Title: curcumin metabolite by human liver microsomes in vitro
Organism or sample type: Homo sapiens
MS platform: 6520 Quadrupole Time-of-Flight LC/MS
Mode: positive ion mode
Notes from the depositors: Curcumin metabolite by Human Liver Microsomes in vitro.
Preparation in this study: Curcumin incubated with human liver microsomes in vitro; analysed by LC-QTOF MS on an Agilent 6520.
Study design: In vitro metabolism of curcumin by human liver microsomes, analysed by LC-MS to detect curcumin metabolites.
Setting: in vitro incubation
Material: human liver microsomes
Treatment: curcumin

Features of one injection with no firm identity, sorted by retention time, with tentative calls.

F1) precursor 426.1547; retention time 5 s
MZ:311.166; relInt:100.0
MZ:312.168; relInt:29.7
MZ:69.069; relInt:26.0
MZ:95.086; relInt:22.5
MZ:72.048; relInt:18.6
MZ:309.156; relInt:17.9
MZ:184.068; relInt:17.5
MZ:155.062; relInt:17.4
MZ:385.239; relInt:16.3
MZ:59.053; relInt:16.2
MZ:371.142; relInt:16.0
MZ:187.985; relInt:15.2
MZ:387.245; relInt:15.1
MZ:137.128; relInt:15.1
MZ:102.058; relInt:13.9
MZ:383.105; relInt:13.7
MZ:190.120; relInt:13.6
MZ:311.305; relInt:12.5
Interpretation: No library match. No formula scored well. By mass alone: 95.086 C7H11+, 69.069 C5H9+.

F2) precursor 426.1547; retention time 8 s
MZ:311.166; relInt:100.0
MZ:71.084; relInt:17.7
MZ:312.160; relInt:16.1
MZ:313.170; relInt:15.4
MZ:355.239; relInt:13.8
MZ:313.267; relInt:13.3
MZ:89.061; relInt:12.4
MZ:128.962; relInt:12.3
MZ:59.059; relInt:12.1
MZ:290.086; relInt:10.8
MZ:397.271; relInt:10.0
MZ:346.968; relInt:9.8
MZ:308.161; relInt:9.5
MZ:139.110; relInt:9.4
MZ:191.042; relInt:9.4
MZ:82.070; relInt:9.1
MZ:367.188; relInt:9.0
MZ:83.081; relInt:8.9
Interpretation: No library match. No formula scored well. By mass alone: 71.084 C5H11+, 59.059 C2H7N2+.

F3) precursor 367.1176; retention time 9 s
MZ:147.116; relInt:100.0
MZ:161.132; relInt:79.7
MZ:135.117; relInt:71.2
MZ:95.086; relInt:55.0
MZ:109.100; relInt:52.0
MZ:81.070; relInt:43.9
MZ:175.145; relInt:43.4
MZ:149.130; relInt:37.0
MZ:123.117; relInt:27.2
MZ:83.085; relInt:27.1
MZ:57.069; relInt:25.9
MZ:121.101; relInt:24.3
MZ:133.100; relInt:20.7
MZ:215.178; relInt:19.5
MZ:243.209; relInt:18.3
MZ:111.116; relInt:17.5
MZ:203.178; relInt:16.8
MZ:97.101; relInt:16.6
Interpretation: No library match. No formula scored well. By mass alone: 161.132 C12H17+, 147.116 C11H15+, 135.117 C10H15+, 123.117 C9H15+, 121.101 C9H13+, 111.116 C8H15+, 109.100 C8H13+, 97.101 C7H13+, 83.085 C6H11+, 81.070 C6H9+, 57.069 C4H9+.

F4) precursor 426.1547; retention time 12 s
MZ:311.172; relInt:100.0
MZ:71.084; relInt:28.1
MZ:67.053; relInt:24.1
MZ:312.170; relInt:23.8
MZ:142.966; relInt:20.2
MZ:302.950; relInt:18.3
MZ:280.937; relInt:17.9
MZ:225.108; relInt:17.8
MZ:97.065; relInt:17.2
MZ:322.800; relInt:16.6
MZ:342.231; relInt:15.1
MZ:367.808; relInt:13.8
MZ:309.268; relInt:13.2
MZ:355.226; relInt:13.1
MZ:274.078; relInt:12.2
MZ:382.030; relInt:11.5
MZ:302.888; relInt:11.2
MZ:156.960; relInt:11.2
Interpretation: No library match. No formula scored well. By mass alone: 97.065 C6H9O+.

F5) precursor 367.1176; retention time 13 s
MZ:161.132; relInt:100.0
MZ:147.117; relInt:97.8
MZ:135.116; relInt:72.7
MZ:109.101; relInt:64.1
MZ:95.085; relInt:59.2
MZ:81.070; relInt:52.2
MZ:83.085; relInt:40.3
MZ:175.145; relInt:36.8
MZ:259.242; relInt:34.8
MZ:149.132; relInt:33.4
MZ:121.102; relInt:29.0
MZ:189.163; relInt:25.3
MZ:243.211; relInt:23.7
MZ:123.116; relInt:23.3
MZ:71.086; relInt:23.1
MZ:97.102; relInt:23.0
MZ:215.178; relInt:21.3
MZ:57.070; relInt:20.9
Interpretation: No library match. Candidate ion formulas, none certain: C21H19O6+ 0.60; C14H24O9P+ 0.11. Assuming C21H19O6+: assigned ions: 121.102 C9H13+, 95.085 C7H11+, 83.085 C6H11+, 81.070 C6H9+, 71.086 C5H11+, 57.070 C4H9+.

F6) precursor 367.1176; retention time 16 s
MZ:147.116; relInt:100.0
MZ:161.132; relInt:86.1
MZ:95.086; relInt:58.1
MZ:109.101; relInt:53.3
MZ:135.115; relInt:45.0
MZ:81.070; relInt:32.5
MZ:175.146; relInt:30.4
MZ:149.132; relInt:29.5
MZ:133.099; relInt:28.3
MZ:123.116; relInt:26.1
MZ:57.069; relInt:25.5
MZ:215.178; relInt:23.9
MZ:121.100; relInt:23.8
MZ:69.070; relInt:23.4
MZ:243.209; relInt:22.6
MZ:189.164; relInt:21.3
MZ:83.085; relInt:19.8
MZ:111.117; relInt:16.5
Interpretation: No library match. No formula scored well. By mass alone: 161.132 C12H17+, 149.132 C11H17+, 147.116 C11H15+, 123.116 C9H15+, 111.117 C8H15+, 109.101 C8H13+, 95.086 C7H11+, 83.085 C6H11+, 81.070 C6H9+, 69.070 C5H9+, 57.069 C4H9+.

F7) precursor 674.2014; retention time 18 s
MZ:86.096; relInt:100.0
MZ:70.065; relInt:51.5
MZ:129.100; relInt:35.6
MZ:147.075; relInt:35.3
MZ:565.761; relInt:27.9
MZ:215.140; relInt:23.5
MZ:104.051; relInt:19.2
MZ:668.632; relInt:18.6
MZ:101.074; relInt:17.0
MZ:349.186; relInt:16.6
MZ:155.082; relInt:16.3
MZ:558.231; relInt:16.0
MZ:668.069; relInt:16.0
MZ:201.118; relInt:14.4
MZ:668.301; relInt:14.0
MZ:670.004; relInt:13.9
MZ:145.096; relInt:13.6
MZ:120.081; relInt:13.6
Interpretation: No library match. No formula scored well. By mass alone: 147.075 C5H11N2O3+, 145.096 C6H13N2O2+, 120.081 C8H10N+, 86.096 C5H12N+, 70.065 C4H8N+. Commonly read as 86.096 (leucine or isoleucine immonium), 70.065 (proline immonium), though other structures fit.

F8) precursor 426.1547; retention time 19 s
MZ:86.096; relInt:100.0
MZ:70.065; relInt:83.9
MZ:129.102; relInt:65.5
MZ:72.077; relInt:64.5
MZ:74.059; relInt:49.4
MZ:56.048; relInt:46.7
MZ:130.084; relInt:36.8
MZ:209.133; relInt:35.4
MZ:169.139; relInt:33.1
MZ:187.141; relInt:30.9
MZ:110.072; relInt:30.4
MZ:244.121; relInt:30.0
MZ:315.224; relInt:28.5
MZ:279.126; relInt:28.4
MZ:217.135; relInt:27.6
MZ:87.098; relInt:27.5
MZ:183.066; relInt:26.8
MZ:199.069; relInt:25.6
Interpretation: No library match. No formula scored well. By mass alone: 129.102 C6H13N2O+, 86.096 C5H12N+, 74.059 C3H8NO+, 70.065 C4H8N+. Commonly read as 86.096 (leucine or isoleucine immonium), 70.065 (proline immonium), though other structures fit.

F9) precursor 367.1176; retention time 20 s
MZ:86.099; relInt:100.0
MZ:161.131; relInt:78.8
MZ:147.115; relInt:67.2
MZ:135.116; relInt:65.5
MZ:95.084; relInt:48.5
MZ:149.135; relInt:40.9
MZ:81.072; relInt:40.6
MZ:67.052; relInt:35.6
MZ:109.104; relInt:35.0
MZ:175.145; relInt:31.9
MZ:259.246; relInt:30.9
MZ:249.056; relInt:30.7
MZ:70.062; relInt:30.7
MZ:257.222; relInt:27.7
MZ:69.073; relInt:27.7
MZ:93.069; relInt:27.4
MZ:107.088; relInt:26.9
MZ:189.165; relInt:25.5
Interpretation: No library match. No formula scored well. By mass alone: 135.116 C10H15+, 93.069 C7H9+.

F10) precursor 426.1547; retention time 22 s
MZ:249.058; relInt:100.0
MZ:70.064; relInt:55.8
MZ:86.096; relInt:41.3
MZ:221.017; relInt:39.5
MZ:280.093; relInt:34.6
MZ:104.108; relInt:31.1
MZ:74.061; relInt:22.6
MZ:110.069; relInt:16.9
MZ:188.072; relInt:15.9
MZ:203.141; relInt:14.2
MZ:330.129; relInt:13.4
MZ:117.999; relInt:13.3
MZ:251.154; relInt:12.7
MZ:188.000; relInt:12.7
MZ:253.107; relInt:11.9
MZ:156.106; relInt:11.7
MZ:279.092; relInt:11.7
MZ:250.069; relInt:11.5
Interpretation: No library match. No formula scored well. By mass alone: 86.096 C5H12N+, 74.061 C3H8NO+, 70.064 C4H8N+. Commonly read as 86.096 (leucine or isoleucine immonium), 70.064 (proline immonium), though other structures fit.

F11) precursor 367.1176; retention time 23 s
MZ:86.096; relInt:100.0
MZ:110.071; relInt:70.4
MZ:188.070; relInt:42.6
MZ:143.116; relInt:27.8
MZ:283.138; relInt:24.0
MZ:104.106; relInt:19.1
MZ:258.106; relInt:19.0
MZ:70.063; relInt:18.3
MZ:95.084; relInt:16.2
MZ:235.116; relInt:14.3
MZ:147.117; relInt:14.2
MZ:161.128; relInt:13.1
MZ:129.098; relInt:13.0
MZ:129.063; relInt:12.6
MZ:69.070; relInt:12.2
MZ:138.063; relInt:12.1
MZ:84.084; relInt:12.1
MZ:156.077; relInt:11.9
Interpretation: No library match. No formula scored well. By mass alone: 147.117 C11H15+, 110.071 C5H8N3+, 104.106 C5H14NO+, 86.096 C5H12N+, 69.070 C5H9+. Commonly read as 110.071 (histidine immonium), 104.106 (choline), 86.096 (leucine or isoleucine immonium), though other structures fit.

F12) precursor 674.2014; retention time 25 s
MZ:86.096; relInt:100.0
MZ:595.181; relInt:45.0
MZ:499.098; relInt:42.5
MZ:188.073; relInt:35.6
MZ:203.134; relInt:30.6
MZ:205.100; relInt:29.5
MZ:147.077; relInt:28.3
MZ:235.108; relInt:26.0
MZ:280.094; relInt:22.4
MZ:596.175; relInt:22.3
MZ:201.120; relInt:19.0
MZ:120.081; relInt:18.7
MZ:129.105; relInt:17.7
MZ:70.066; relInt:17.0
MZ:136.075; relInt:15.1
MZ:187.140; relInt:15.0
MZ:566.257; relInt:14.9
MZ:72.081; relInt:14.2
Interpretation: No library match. No formula scored well. By mass alone: 120.081 C8H10N+, 86.096 C5H12N+, 72.081 C4H10N+. Commonly read as 120.081 (phenylalanine immonium), though other structures fit.

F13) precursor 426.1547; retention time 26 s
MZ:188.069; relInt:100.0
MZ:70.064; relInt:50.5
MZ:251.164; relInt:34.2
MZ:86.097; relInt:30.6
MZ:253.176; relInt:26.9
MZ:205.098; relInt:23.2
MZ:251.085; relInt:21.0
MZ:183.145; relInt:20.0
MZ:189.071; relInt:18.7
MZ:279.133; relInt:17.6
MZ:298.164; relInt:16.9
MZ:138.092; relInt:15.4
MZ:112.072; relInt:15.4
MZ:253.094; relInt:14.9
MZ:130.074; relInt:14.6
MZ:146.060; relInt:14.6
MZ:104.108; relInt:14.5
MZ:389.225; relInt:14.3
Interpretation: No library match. No formula scored well. By mass alone: 86.097 C5H12N+, 70.064 C4H8N+. Commonly read as 86.097 (leucine or isoleucine immonium), 70.064 (proline immonium), though other structures fit.

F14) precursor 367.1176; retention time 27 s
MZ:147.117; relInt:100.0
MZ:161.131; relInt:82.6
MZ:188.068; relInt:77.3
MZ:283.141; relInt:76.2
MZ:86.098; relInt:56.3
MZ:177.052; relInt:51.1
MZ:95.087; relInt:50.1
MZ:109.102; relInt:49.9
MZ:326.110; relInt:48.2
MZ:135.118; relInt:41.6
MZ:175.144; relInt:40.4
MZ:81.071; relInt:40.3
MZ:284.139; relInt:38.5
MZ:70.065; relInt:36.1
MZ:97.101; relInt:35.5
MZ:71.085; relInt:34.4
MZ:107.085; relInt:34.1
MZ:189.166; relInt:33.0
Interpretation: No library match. No formula scored well. By mass alone: 161.131 C12H17+, 109.102 C8H13+, 107.085 C8H11+, 97.101 C7H13+, 71.085 C5H11+, 70.065 C4H8N+. Commonly read as 70.065 (proline immonium), though other structures fit.

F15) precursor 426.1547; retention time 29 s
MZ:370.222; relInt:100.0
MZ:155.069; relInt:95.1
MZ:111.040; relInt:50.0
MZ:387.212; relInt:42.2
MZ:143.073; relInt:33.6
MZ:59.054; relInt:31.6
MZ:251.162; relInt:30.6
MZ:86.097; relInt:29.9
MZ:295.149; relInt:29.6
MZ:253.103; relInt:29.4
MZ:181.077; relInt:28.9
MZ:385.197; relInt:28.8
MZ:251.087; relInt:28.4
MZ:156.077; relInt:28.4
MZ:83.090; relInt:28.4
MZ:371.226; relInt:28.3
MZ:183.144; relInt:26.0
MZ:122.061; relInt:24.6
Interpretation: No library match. No formula scored well. By mass alone: 86.097 C5H12N+. Commonly read as 86.097 (leucine or isoleucine immonium), though other structures fit.

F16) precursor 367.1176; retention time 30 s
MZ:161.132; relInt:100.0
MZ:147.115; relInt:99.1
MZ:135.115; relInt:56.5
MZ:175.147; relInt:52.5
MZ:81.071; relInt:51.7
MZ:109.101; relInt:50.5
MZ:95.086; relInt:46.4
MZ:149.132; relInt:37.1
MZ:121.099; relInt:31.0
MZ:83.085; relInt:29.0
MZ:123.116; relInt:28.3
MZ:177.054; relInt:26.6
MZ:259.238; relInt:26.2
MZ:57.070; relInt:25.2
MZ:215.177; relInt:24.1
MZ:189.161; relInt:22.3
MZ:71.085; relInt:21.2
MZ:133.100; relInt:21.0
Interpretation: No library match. No formula scored well. By mass alone: 161.132 C12H17+, 149.132 C11H17+, 133.100 C10H13+, 123.116 C9H15+, 109.101 C8H13+, 95.086 C7H11+, 83.085 C6H11+, 81.071 C6H9+, 71.085 C5H11+, 57.070 C4H9+.

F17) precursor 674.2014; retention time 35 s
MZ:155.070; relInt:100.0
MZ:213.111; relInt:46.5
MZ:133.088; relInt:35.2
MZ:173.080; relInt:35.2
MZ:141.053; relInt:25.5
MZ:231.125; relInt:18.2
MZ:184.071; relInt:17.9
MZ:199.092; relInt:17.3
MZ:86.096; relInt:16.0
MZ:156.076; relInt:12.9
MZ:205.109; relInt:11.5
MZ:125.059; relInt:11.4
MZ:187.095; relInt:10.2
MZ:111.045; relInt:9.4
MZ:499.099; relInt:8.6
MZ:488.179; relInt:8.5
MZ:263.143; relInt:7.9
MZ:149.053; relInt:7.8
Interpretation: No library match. No formula scored well. By mass alone: 86.096 C5H12N+.

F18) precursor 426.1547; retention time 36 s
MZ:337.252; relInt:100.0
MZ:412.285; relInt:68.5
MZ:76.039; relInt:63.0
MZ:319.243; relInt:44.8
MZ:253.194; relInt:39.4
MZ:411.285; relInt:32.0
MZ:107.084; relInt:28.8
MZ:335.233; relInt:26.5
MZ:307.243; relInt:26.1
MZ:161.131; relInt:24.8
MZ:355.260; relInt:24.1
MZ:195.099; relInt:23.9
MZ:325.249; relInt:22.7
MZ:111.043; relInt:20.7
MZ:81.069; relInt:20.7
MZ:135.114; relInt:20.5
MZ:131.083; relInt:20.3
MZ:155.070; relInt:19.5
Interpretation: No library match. No formula scored well. By mass alone: 76.039 C2H6NO2+.

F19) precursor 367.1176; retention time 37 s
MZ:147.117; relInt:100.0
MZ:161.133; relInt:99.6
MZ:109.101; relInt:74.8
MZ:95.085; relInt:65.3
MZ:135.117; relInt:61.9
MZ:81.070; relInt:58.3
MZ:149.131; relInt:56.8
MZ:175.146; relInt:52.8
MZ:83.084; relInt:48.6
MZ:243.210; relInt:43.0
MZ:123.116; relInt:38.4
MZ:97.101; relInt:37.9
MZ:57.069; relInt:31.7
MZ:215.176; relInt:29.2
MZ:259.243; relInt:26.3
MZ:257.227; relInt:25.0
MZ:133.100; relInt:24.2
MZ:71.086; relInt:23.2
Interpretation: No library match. No formula scored well. By mass alone: 161.133 C12H17+, 147.117 C11H15+, 135.117 C10H15+, 133.100 C10H13+, 123.116 C9H15+, 109.101 C8H13+, 97.101 C7H13+, 95.085 C7H11+, 81.070 C6H9+, 71.086 C5H11+, 57.069 C4H9+.

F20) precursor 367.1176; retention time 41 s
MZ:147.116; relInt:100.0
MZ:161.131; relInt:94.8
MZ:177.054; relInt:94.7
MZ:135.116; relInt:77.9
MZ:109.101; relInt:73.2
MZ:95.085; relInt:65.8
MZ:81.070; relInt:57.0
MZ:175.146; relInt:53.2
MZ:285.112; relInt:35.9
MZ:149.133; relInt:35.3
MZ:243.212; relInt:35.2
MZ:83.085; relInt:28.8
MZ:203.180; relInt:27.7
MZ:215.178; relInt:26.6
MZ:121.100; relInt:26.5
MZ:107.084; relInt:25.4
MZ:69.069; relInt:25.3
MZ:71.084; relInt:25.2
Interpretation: Tentative composition C21H19O6+.

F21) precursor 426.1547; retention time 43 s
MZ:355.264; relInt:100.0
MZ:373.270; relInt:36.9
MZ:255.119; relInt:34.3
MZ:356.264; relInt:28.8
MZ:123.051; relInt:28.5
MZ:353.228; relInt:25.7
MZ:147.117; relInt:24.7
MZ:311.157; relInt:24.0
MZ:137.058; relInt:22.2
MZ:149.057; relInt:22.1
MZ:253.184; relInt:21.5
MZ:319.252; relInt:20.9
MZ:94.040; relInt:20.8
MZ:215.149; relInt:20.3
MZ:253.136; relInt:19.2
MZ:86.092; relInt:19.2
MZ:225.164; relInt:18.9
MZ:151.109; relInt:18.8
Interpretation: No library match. No formula scored well. By mass alone: 147.117 C11H15+.

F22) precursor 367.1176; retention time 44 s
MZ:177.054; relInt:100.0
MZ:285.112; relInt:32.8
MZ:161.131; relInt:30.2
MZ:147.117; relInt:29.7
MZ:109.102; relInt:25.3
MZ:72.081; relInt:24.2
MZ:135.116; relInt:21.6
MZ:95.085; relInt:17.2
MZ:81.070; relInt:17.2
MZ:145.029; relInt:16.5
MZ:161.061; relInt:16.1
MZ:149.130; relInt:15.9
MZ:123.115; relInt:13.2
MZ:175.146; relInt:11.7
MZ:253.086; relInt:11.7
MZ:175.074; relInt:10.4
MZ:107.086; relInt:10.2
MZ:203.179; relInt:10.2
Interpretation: Tentative composition C21H19O6+.
Peak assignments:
- 81.070 = C6H9+
- 95.085 = C7H11+
- 107.086 = C8H11+
- 145.029 = C9H5O2+
- 175.074 = C11H11O2+
- 177.054 = C10H9O3+
- 253.086 = C16H13O3+
- 285.112 = C17H17O4+ (loss of C4H2O2)

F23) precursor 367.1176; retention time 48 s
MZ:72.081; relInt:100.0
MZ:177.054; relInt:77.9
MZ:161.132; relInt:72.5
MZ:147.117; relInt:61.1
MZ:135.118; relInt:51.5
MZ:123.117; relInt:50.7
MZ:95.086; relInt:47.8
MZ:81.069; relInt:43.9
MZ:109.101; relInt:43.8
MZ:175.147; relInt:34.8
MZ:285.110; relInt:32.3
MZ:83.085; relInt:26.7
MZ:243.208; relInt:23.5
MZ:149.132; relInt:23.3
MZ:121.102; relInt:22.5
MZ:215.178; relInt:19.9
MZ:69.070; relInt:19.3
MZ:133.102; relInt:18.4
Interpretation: Tentative composition C21H19O6+.

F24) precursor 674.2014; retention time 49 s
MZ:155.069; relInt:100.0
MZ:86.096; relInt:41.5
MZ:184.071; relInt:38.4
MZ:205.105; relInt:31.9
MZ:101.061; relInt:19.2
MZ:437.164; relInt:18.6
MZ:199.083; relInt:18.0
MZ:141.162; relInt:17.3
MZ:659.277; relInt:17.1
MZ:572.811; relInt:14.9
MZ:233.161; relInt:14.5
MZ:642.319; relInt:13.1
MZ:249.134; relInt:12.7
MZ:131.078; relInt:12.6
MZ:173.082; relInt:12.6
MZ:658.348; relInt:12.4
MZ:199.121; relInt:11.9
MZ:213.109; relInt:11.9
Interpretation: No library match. No formula scored well. By mass alone: 86.096 C5H12N+.

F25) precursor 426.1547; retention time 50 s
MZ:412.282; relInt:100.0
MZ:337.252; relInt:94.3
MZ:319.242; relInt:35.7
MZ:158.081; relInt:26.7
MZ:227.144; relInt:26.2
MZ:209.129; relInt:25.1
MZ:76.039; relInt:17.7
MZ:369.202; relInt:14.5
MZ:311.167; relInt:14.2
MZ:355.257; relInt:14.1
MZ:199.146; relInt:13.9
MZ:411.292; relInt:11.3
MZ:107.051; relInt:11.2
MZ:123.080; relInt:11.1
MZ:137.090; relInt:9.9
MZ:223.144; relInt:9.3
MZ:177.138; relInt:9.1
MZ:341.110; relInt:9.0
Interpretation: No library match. No formula scored well. By mass alone: 76.039 C2H6NO2+.
